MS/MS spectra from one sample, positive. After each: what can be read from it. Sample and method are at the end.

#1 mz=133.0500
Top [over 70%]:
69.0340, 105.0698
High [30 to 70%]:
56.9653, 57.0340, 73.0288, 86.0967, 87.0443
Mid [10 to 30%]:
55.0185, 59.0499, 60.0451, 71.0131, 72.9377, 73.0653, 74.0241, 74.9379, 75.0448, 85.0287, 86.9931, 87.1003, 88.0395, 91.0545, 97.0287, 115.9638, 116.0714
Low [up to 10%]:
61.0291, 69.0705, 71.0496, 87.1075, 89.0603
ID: Losses from the precursor: 2 H2O to 97.0287, CH2O2 to 87.0443, C2H4O2 to 73.0288, CH2O2 + H2O to 69.0340. Small ions: 89.0603 C4H9O2+, 88.0395 C3H6NO2+, 87.0443 C4H7O2+, 85.0287 C4H5O2+, 75.0448 C3H7O2+, 74.0241 C2H4NO2+, 73.0653 C4H9O+, 73.0288 C3H5O2+, 71.0496 C4H7O+, 71.0131 C3H3O2+, 69.0340 C4H5O+, 61.0291 C2H5O2+, 60.0451 C2H6NO+, 59.0499 C3H7O+, 57.0340 C3H5O+, 55.0185 C3H3O+. tR 125 s.

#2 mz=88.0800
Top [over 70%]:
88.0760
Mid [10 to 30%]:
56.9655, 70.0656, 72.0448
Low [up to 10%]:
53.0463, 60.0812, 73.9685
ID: Unknown. tR 123 s.

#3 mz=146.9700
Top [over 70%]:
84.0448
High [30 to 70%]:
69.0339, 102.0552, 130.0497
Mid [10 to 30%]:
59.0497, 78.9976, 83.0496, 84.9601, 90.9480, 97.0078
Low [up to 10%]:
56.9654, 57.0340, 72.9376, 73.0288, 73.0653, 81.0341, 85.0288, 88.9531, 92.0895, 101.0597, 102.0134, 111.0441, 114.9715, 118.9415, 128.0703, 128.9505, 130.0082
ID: Unassigned. tR 125 s.

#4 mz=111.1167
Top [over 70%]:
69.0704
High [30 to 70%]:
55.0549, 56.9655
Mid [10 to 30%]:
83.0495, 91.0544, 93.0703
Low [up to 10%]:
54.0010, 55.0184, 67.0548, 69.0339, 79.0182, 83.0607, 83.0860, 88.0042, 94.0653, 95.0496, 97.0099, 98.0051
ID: Tentative composition C8H15+. tR 122 s.
Assigned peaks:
  55.0549: C4H7+ (loss of C4H8)
  67.0548: C5H7+ (loss of C3H8)
  69.0704: C5H9+ (loss of C3H6)
  83.0860: C6H11+ (loss of C2H4)

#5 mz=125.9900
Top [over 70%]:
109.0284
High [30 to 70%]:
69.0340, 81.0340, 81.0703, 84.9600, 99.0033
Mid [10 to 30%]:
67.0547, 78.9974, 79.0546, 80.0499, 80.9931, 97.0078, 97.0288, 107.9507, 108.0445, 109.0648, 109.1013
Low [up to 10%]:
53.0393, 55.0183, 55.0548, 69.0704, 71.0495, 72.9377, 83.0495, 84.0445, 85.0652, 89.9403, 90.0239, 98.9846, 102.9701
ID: Not annotated. tR 124 s.

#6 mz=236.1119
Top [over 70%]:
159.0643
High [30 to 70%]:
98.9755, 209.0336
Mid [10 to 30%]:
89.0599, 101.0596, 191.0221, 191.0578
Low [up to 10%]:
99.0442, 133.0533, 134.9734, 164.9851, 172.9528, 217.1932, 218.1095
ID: Tentative composition C9H18NO6+. tR 120 s.
Assigned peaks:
  89.0599: C4H9O2+ (loss of C5H9NO4)
  99.0442: C5H7O2+ (loss of C4H11NO4)
  101.0596: C5H9O2+ (loss of C4H9NO4)
  159.0643: C7H11O4+ (loss of C2H7NO2)
Structure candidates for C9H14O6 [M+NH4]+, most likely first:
  triacetin, CC(=O)OCC(COC(C)=O)OC(C)=O (0.33)
  none of these (0.67)

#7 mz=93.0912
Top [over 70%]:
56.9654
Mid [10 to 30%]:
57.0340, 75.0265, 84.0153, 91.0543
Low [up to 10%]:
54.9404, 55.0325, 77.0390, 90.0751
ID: Unknown. tR 122 s.

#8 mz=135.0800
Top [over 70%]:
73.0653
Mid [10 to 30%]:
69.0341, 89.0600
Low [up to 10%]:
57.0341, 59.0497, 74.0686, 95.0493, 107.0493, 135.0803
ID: Composition C9H11O+; not identified further. tR 124 s.

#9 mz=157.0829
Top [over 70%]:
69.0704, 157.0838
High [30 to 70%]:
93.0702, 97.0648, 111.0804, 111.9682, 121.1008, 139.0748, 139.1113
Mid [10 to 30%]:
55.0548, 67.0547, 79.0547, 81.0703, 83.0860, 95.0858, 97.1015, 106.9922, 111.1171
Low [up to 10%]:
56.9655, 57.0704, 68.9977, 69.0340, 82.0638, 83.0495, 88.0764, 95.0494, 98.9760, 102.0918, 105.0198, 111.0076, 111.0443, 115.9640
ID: Tentative composition C6H14NaO3+. This scan alone may not settle the call. tR 119 s.

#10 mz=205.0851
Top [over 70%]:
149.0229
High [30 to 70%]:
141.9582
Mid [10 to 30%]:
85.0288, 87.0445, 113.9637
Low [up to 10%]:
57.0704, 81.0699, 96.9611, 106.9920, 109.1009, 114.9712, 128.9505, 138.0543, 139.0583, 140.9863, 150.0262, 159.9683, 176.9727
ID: Likely Monobutyl phthalate, CCCCOC(=O)c1ccccc1C(=O)O (C12H14O4, [M+H-H2O]+). tR 120 s.
Assigned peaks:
  57.0704: C4H9+ from *CCCC
  85.0288: C4H5O2+ (loss of C8H8O)
  87.0445: C4H7O2+ (loss of C8H6O)
  149.0229: C8H5O3+ from *C(=O)c1ccccc1C(=O)O
Structure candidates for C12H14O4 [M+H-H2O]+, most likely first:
  Monobutyl phthalate, CCCCOC(=O)c1ccccc1C(=O)O (0.76)
  none of these (0.24)

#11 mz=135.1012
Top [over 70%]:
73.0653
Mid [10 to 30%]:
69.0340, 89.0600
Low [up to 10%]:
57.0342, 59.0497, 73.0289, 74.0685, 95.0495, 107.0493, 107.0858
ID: Likely 2-(2-Ethoxyethoxy)ethanol, CCOCCOCCO (C6H14O3, [M+H]+). tR 128 s.
Assigned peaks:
  57.0342: C3H5O+ (loss of C3H10O2)
  69.0340: C4H5O+ (loss of C2H10O2)
  73.0653: C4H9O+ from *CCOCC
  89.0600: C4H9O2+ (loss of C2H6O)
Structure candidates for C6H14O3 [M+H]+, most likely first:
  2-(2-Ethoxyethoxy)ethanol, CCOCCOCCO (0.77)
  none of these (0.23)

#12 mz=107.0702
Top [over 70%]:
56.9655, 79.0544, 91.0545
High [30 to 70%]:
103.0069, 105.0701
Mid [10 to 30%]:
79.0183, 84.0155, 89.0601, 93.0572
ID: Composition C4H11O3+; not identified further. Much of the strong signal is not assigned to this ion. tR 122 s.

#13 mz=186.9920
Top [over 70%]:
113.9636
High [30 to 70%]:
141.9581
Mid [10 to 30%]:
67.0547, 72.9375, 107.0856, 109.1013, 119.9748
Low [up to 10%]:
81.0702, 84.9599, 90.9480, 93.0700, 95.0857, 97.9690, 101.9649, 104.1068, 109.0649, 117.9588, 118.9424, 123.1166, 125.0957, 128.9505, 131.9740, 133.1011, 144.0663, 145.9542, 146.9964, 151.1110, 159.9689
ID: Reads as inorganic or metal-containing ion. tR 128 s.

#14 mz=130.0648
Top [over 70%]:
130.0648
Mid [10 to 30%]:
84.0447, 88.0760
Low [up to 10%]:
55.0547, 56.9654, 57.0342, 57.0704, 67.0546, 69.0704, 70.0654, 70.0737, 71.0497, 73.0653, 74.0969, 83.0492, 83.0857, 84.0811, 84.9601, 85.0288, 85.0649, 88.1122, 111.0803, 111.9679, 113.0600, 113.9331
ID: Small ions: 85.0288 C4H5O2+, 73.0653 C4H9O+, 71.0497 C4H7O+, 69.0704 C5H9+, 55.0547 C4H7+. tR 120 s.

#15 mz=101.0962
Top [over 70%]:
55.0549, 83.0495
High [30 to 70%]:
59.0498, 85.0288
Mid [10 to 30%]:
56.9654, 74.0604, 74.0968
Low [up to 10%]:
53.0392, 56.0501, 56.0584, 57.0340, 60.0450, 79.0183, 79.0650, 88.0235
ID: Composition C6H13O+; not identified further. This scan alone may not settle the call. tR 125 s.

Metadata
The study covers: Bacteria, Fungi
MS platform: Q Exactive Plus
Preparation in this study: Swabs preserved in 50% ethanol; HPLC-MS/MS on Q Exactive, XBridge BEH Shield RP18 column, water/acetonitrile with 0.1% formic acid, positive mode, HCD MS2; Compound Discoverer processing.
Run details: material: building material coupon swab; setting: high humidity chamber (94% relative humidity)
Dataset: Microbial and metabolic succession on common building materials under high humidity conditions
Keywords: metabolomics, built environment
Accession: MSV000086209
